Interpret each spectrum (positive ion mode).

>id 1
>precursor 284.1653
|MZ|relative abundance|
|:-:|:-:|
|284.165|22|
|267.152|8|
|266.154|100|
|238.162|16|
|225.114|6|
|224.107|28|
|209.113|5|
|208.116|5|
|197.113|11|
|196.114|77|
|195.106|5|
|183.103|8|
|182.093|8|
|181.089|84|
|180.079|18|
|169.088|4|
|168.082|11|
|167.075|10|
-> Ion C18H22NO2+, likely [M+H]+ of C18H21NO2; structure open. tR 5.7 min.
Peaks:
- 284.165: C18H22NO2+ (precursor)
- 266.154: C18H20NO+ (H2O lost)
- 224.107: C15H14NO+ (C3H8O lost)
- 180.079: C13H10N+
- 168.082: C12H10N+

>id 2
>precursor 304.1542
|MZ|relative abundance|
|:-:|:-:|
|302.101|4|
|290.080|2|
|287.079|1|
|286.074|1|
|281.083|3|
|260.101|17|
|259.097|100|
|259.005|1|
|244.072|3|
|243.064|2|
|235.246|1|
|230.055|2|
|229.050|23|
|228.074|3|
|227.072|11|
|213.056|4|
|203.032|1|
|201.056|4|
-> Ion formula probably C17H22NO4+. tR 5.8 min.
Peaks:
- 259.097: C15H15O4+ (C2H7N lost)
- 227.072: C14H11O3+ (C3H11NO lost)

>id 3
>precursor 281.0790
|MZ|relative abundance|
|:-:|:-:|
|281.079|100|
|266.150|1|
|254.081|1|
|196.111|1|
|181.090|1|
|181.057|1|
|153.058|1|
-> Ion formula probably C15H14NaO4+. A better scan would help confirm this. tR 5.8 min.

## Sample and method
Organism: Citrus sinensis
MS platform: maXis 4G
Preparation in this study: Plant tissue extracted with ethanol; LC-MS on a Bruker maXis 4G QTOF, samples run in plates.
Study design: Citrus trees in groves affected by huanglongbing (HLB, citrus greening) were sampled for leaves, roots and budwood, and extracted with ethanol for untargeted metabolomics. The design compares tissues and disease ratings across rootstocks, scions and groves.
Material: Roots
Strain: Hamlin
Health: Sick
Hlb disease rating: 3.5
Genotype: rootstock: Swingle
Study: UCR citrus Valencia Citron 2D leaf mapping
